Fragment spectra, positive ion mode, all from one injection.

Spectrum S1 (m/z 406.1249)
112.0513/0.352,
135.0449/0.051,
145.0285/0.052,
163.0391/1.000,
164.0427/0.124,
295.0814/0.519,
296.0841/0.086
Best ion formula, uncertain: C18H20N3O8+. Estimated probability 0.63. Retention time: 3.2 min.
Peak formulas, by exact mass: 112.0513 C4H6N3O+; 135.0449 C8H7O2+; 145.0285 C9H5O2+; 163.0391 C9H7O3+; 295.0814 C14H15O7+

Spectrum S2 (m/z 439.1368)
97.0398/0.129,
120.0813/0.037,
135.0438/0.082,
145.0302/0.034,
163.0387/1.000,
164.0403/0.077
Fragments with one fitting formula: 97.0398 C4H5N2O+. Tentative formulas, best first: C23H24ClN4OS+ (100% of fragment height). Retention time: 3.2 min.

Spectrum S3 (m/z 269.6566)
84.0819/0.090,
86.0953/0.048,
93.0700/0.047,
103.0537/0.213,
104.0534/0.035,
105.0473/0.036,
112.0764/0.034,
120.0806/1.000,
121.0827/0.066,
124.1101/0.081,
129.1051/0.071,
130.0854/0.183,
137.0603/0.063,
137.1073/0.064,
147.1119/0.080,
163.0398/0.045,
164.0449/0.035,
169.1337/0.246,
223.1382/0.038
No annotation. Retention time: 3.2 min.

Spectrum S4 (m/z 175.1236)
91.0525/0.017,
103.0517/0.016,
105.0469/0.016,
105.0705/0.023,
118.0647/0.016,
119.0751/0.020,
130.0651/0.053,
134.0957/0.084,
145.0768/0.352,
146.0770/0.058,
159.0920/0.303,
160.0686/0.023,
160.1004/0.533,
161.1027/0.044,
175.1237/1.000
Best ion formula, uncertain: C11H15N2+. This spectrum alone may not be enough to confirm it. Estimated probability 0.77. Retention time: 3.3 min.
Peak formulas, by exact mass: 105.0705 C8H9+ (loss of C3H6N2); 130.0651 C9H8N+ (loss of C2H7N); 134.0957 C9H12N+ (loss of C2H3N); 145.0768 C9H9N2+ (loss of C2H6); 159.0920 C10H11N2+ (loss of CH4); 160.1004 C10H12N2+•; 175.1237 precursor
Possible structures for C11H14N2 [M+H]+ (probability): 1,2,5,6-tetramethylbenzimidazole, Cc1cc2nc(C)n(C)c2cc1C 17%; other 83%

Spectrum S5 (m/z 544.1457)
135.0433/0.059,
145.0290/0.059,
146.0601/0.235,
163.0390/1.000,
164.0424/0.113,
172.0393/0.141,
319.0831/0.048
Tentatively O=C(C=Cc1ccc(O)c(O)c1)OC1CC(O)(C(=O)O)CC(O)C1OC(=O)CC1(O)C(=O)Nc2ccccc21 or a related isomer (C26H25NO12, [M+H]+). Class: Organooxygen compounds. Estimated probability 0.50. Retention time: 3.7 min.
Peak formulas, by exact mass: 135.0433 C8H7O2+; 145.0290 C9H5O2+; 146.0601 C9H8NO+; 163.0390 C9H7O3+; 172.0393 C10H6NO2+
Possible structures for C26H25NO12 [M+H]+ (probability): O=C(C=Cc1ccc(O)c(O)c1)OC1CC(O)(C(=O)O)CC(O)C1OC(=O)CC1(O)C(=O)Nc2ccccc21 21%; O=C(C=Cc1ccc(O)c(O)c1)OC1CC(O)(C(=O)O)CC(OC(=O)CC2(O)C(=O)Nc3ccccc32)C1O 18%; O=C(C=Cc1ccc(O)c(O)c1)OC1C(O)CC(O)(C(=O)O)CC1OC(=O)CC1(O)C(=O)Nc2ccccc21 (in silico) 4%; other 57%

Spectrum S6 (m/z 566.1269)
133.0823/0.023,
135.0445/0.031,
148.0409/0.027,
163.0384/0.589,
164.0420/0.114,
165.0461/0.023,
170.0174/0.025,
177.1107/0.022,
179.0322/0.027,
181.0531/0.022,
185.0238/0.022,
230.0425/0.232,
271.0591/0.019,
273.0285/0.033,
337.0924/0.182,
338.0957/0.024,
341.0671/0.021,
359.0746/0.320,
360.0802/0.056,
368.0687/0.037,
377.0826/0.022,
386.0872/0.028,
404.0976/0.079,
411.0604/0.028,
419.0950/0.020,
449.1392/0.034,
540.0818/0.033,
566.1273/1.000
C26H25NNaO12+; most likely C26H25NO12 as [M+Na]+. No structure assigned. A better scan would help confirm this. Estimated probability 0.91. Retention time: 3.8 min.
Peak formulas, by exact mass: 135.0445 C8H7O2+; 163.0384 C9H7O3+; 179.0322 C7H8NaO4+; 230.0425 C10H9NNaO4+; 337.0924 C16H17O8+; 359.0746 C16H16NaO8+; 386.0872 C19H16NO8+; 404.0976 C19H18NO9+; 566.1273 precursor
Possible structures for C26H25NO12 [M+Na]+ (probability): O=C(C=Cc1ccc(O)c(O)c1)OC1CC(O)(C(=O)O)CC(OC(=O)CC2(O)C(=O)Nc3ccccc32)C1O 23%; O=C(C=Cc1ccc(O)c(O)c1)OC1CC(O)(C(=O)O)CC(O)C1OC(=O)CC1(O)C(=O)Nc2ccccc21 22%; O=C(C=Cc1ccc(O)c(O)c1)OC1C(O)CC(O)(C(=O)O)CC1OC(=O)CC1(O)C(=O)Nc2ccccc21 (in silico) 3%; other 52%

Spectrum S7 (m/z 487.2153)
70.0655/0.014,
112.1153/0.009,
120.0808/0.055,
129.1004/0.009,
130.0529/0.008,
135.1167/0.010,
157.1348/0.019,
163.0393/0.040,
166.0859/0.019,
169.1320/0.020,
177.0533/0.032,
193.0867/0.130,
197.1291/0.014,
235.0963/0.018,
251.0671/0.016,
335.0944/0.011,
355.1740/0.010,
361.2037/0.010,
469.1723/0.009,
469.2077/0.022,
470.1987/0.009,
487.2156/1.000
Fragments with one fitting formula: 135.1167 C10H15+, 120.0808 C8H10N+, 70.0655 C4H8N+. Retention time: 3.9 min.

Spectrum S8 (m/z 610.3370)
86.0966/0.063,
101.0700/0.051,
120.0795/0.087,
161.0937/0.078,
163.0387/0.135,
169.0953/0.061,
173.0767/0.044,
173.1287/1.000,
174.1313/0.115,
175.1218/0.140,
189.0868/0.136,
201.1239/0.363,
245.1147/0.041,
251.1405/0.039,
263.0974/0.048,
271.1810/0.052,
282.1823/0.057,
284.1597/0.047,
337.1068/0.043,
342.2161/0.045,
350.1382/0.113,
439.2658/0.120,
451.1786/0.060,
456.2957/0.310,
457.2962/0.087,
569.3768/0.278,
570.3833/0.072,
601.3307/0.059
Fragments with one fitting formula: 173.1287 C8H17N2O2+, 86.0966 C5H12N+. Retention time: 4.2 min.

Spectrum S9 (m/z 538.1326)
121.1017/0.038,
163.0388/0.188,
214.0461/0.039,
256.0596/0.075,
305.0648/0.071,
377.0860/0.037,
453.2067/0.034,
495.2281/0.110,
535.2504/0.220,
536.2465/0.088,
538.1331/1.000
The ion is C25H25NNaO11+. This ion alone may not settle the call. Retention time: 4.2 min.

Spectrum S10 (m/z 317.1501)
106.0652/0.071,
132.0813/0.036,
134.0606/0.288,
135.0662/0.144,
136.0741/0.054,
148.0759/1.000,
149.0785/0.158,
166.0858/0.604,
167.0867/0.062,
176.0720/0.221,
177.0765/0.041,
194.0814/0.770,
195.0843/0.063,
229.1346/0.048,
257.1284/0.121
C17H21N2O4+; most likely C17H20N2O4 as [M+H]+. No structure assigned. Estimated probability 0.86. Retention time: 4.3 min.
Peak formulas, by exact mass: 106.0652 C7H8N+; 134.0606 C8H8NO+; 148.0759 C9H10NO+; 166.0858 C9H12NO2+; 194.0814 C10H12NO3+; 229.1346 C14H17N2O+ (loss of C3H4O3); 257.1284 C15H17N2O2+ (loss of C2H4O2)
Possible structures for C17H20N2O4 [M+H]+ (probability): Cc1c(C=O)[nH]c(Cc2[nH]c(C=O)c(C)c2CCC(=O)O)c1C (in silico) 13%; Cc1c(C=O)[nH]c(Cc2[nH]c(C=O)c(CCC(=O)O)c2C)c1C (in silico) 3%; other 84%

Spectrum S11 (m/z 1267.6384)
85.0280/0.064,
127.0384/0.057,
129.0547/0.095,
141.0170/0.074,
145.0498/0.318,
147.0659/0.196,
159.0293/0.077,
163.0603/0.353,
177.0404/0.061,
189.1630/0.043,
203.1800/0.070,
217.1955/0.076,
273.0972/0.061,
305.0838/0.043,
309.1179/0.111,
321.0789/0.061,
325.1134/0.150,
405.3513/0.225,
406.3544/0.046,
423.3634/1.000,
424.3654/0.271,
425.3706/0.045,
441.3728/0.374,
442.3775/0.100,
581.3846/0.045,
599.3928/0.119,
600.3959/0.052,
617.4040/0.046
Tentatively CC1OC(OC2C(OC3C(OC4CCC5(C)C(CCC6(C)C5CC=C5C7CC(C)(C)CC(OC8OC(CO)C(O)C(O)C8OC8OC(CO)C(O)C(O)C8O)C7(C)CCC56C)C4(C)CO)OC(C(=O)O)C(O)C3O)OC(CO)C(O)C2O)C(O)C(O)C1O or a related isomer (C60H98O28, [M+H]+). Estimated probability 0.51. Retention time: 4.4 min.
Peak formulas, by exact mass: 85.0280 C4H5O2+; 127.0384 C6H7O3+; 129.0547 C6H9O3+; 145.0498 C6H9O4+; 147.0659 C6H11O4+; 159.0293 C6H7O5+; 163.0603 C6H11O5+; 177.0404 C6H9O6+; 189.1630 C14H21+; 203.1800 C15H23+; 217.1955 C16H25+; 273.0972 C12H17O7+; 309.1179 C12H21O9+; 325.1134 C12H21O10+; 405.3513 C30H45+; 423.3634 C30H47O+; 441.3728 C30H49O2+

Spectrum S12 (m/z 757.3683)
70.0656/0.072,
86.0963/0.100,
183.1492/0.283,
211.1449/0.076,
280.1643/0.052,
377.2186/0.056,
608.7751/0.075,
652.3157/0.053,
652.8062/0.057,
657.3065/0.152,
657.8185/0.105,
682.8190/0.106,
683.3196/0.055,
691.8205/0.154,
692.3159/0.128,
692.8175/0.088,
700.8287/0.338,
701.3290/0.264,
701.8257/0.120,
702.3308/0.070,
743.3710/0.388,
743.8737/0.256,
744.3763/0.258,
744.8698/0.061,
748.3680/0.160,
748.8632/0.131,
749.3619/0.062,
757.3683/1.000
Fragments with one fitting formula: 86.0963 C5H12N+, 70.0656 C4H8N+. Retention time: 4.5 min.

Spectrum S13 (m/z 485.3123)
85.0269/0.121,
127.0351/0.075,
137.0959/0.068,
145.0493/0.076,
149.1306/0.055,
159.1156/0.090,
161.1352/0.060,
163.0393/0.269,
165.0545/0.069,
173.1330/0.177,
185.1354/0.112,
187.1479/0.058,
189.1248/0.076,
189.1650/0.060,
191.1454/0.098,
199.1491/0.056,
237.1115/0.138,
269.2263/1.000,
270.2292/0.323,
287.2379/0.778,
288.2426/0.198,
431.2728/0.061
Fragments with one fitting formula: 173.1330 C13H17+, 137.0959 C9H13O+. Retention time: 4.5 min.

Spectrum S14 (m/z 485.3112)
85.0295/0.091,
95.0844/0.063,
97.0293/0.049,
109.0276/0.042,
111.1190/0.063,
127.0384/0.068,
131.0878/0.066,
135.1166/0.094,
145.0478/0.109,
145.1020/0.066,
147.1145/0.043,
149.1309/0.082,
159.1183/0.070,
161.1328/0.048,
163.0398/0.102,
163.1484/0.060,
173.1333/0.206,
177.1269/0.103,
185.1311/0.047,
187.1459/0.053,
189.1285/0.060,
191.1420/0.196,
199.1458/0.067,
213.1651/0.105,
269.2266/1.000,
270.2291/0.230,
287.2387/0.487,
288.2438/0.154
Fragments with one fitting formula: 173.1333 C13H17+, 163.1484 C12H19+, 135.1166 C10H15+. Retention time: 4.9 min.

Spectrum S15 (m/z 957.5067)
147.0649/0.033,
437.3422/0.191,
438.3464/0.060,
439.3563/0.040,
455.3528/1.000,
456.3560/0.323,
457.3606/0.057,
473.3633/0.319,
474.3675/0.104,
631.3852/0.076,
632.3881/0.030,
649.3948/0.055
C48H77O19+; most likely C48H76O19 as [M+H]+. No structure assigned. Estimated probability 0.90. Retention time: 5.1 min.
Peak formulas, by exact mass: 437.3422 C30H45O2+; 455.3528 C30H47O3+; 473.3633 C30H49O4+; 631.3852 C36H55O9+; 649.3948 C36H57O10+
Possible structures for C48H76O19 [M+H]+ (probability): CC1OC(OC2C(OC3C(OC4CCC5(C)C(CCC6(C)C5CC=C5C7CC(C)(C)CC(O)C7(C)CC(=O)C56C)C4(C)CO)OC(C(=O)O)C(O)C3O)OC(CO)C(O)C2O)C(O)C(O)C1O 7%; CC1OC(OC2C(OC3C(OC4CCC5(C)C(CCC6(C)C5C(=O)C=C5C7CC(C)(C)CC(O)C7(C)CCC56C)C4(C)CO)OC(C(=O)O)C(O)C3O)OC(CO)C(O)C2O)C(O)C(O)C1O 4%; other 89%

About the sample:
Source given for the study: food fermentation metagenome
Instrument: maXis
Preparation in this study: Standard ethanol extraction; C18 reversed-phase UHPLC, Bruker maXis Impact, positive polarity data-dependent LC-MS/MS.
Sample: extract: ethanol; material: Tempeh_fermented_legume_product; food description: cooked chickpea/sunflower seed tempeh; method: maXis Impact, C18 RP-UHPLC, positive mode LC-MS/MS
Project: GFOP - Food - Plate4 fermented
MassIVE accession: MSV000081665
